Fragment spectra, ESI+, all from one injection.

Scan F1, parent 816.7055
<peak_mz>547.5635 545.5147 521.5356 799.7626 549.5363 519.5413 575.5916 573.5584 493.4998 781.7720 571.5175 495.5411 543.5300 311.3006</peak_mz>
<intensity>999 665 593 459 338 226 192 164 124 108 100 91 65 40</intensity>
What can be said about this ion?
Best ion formula, uncertain: C51H94NO6+. RT 26.7 min.

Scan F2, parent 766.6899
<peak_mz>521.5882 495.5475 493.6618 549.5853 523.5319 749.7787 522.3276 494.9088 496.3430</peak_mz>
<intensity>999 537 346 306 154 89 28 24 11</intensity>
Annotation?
Composition C47H92NO6+; not identified further. A better scan would help confirm this. Estimated probability 0.96. RT 26.7 min.

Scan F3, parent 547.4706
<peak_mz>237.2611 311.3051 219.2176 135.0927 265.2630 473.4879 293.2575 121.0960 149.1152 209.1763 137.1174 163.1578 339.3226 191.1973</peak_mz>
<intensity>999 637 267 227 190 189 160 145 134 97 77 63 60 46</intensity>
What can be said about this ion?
Best ion formula, uncertain: C35H63O4+. Some main peaks are unassigned, so the spectrum may be mixed. RT 26.7 min.

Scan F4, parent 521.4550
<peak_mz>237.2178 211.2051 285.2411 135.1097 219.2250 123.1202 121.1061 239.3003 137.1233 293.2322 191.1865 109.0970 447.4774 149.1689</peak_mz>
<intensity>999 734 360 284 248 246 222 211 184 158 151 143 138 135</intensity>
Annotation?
Best ion formula, uncertain: C33H61O4+. RT 26.7 min.

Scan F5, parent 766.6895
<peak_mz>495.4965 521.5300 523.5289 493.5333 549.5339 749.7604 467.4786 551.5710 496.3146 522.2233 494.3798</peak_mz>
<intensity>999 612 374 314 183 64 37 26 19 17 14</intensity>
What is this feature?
Best ion formula, uncertain: C47H92NO6+. A better scan would help confirm this. RT 26.8 min.

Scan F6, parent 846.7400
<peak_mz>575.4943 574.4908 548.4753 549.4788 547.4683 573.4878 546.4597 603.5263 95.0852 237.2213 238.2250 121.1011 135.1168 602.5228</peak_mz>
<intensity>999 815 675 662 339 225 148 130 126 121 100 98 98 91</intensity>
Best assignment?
By mass alone: 135.1168 C10H15+, 121.1011 C9H13+, 95.0852 C7H11+. RT 26.8 min.

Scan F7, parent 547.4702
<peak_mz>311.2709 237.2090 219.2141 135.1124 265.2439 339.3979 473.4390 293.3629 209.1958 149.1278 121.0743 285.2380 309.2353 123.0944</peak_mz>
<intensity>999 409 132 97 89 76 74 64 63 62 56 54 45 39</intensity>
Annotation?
Best ion formula, uncertain: C35H63O4+. Some main peaks are unassigned, so the spectrum may be mixed. RT 26.8 min.

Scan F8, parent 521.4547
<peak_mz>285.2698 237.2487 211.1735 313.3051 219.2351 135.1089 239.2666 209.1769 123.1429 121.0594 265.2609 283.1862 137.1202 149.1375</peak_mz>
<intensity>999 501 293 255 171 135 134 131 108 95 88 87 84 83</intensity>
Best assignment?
Composition C33H61O4+; not identified further. A better scan would help confirm this. Some main peaks are unassigned, so the spectrum may be mixed. RT 26.8 min.

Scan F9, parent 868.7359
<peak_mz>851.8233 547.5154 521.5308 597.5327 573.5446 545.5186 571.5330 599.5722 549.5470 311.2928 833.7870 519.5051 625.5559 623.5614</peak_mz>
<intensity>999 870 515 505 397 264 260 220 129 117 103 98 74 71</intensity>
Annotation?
Best ion formula, uncertain: C55H98NO6+. RT 26.8 min.

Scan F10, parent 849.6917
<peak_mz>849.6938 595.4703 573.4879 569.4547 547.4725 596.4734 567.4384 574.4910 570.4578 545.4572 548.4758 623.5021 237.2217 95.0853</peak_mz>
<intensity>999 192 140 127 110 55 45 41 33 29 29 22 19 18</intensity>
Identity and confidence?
Best ion formula, uncertain: C53H94NaO6+. RT 26.9 min.
Annotated peaks: 95.0853 C7H11+ | 237.2217 C16H29O+ | 545.4572 C35H61O4+ | 547.4725 C35H63O4+ | 573.4879 C37H65O4+ | 849.6938 C53H94NaO6+ (precursor)

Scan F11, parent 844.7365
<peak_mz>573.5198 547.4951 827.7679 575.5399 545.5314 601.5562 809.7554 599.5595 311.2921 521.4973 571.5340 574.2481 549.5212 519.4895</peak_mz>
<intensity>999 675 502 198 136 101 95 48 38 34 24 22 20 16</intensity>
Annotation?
Composition C53H98NO6+; not identified further. A better scan would help confirm this. RT 26.9 min.

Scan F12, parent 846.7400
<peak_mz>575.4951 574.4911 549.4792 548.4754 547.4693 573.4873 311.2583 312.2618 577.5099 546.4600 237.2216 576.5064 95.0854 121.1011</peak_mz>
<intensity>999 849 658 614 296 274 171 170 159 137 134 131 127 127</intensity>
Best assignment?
Best ion formula, uncertain: C53H98NO6+. The selected precursor is its M+2 isotope peak. RT 27.0 min.

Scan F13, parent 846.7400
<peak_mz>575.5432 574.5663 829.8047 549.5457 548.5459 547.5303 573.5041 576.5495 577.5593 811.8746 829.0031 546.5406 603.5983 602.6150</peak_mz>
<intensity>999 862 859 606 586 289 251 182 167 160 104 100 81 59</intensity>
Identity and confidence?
Best ion formula, uncertain: C53H98NO6+. The selected precursor is its M+2 isotope peak. RT 27.0 min.

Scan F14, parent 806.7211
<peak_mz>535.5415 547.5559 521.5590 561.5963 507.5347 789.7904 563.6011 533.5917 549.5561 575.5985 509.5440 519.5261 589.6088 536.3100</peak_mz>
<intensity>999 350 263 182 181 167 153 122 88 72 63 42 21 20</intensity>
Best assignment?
Best ion formula, uncertain: C50H96NO6+. A better scan would help confirm this. RT 27.0 min.

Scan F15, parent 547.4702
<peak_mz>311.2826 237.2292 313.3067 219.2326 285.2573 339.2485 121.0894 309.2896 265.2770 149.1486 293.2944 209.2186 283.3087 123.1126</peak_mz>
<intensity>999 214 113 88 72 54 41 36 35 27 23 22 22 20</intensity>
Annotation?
Composition C35H63O4+; not identified further. A better scan would help confirm this. Some main peaks are unassigned, so the spectrum may be mixed. RT 27.0 min.

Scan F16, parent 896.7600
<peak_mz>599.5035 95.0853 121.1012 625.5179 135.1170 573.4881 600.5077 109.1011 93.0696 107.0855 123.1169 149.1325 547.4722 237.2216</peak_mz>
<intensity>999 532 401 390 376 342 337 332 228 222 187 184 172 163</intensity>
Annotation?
By mass alone: 149.1325 C11H17+, 135.1170 C10H15+, 123.1169 C9H15+, 121.1012 C9H13+, 109.1011 C8H13+, 107.0855 C8H11+, 95.0853 C7H11+, 93.0696 C7H9+. RT 27.0 min.

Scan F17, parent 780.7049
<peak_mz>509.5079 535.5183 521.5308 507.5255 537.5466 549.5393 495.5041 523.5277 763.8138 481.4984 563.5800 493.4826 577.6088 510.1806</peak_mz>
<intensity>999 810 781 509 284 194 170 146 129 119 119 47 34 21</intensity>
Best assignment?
Composition C48H94NO6+; not identified further. A better scan would help confirm this. RT 27.0 min.

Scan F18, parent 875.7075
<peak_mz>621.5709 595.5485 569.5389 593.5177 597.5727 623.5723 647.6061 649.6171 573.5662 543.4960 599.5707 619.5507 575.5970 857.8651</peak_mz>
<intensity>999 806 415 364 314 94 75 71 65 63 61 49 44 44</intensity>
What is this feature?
Composition C55H96NaO6+; not identified further. A better scan would help confirm this. RT 27.0 min.

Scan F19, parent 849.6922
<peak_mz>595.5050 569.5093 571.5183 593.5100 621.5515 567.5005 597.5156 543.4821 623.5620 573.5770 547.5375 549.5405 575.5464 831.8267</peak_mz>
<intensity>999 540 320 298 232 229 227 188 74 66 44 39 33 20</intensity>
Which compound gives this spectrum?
Ion C53H94NaO6+, likely [M+Na]+ of C53H94O6; structure open. Likely class: Glycerolipids. A better scan would help confirm this. Estimated probability 0.86. RT 27.1 min.
Annotated peaks: 567.5005 C35H67O5+ | 593.5100 C35H70NaO5+ | 595.5050 C38H68NaO3+ | 623.5620 C39H75O5+

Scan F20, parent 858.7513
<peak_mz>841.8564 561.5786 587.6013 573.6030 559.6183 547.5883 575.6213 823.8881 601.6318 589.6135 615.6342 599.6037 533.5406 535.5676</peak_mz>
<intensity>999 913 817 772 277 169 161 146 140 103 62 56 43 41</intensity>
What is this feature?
Best ion formula, uncertain: C54H100NO6+. RT 27.1 min.

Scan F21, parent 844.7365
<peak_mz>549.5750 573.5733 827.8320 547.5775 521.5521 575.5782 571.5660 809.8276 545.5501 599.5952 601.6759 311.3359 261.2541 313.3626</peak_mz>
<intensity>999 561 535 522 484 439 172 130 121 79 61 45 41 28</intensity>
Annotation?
Best ion formula, uncertain: C53H98NO6+. RT 27.1 min.

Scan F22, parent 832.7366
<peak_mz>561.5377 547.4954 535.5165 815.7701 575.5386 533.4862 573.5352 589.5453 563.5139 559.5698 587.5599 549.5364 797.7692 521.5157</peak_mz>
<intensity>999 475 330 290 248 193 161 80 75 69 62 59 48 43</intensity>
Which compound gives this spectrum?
Best ion formula, uncertain: C52H98NO6+. RT 27.1 min.

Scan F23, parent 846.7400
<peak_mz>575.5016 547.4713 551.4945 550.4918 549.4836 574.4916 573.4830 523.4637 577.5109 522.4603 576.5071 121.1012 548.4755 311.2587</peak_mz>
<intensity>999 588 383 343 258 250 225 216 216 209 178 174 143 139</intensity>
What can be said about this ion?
Best ion formula, uncertain: C53H98NO6+. The selected precursor is its M+2 isotope peak. RT 27.1 min.

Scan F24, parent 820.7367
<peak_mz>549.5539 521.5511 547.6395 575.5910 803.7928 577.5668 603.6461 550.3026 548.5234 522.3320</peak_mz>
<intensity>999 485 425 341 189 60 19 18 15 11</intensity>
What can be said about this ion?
Best ion formula, uncertain: C51H98NO6+. Some main peaks are unassigned, so the spectrum may be mixed. RT 27.2 min.

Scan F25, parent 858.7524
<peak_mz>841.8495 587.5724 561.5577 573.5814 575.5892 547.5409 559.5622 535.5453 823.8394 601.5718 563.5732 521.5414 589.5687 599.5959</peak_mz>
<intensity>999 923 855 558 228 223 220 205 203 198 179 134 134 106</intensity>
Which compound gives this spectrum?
Best ion formula, uncertain: C54H100NO6+. RT 27.2 min.

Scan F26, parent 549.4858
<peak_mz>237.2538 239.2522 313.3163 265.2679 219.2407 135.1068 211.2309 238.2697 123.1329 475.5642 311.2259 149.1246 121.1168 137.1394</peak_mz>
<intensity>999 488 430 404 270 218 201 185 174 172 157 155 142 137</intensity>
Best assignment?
Best ion formula, uncertain: C35H65O4+. A better scan would help confirm this. Some main peaks are unassigned, so the spectrum may be mixed. RT 27.2 min.

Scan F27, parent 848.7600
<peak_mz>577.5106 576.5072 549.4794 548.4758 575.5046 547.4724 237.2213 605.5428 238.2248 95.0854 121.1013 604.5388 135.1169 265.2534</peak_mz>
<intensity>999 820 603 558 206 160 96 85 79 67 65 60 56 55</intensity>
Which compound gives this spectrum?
By mass alone: 135.1169 C10H15+, 121.1013 C9H13+, 95.0854 C7H11+. RT 27.2 min.

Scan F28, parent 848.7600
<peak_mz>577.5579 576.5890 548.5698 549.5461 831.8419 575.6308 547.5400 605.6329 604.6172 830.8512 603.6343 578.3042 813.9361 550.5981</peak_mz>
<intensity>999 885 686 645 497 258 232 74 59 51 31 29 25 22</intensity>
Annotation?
Composition C53H100NO6+; not identified further. The selected precursor is its M+2 isotope peak. RT 27.2 min.

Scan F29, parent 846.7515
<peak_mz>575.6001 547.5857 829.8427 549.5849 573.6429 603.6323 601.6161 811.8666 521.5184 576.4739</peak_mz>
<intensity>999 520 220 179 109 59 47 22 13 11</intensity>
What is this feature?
Composition C53H100NO6+; not identified further. Likely class: Glycerolipids. A better scan would help confirm this. Estimated probability 0.97. RT 27.3 min.

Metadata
Source: Homo sapiens
Instrument: LTQ Orbitrap Velos
Study design: Human hepatocarcinoma cells (Huh7) were infected with Ebola virus or mock-treated and sampled over a 0-72 h time course for lipidomics. The design compares infected cells with time-matched mock controls.
Preparation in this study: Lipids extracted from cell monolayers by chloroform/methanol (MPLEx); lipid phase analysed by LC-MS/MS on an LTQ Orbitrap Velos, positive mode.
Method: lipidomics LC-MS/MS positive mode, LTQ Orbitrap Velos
Time: 72 h
Extract: chloroform/methanol lipid phase (MPLEx)
Material: hepatocarcinoma cell line cells
Treatment: mock infection (no virus)
Title: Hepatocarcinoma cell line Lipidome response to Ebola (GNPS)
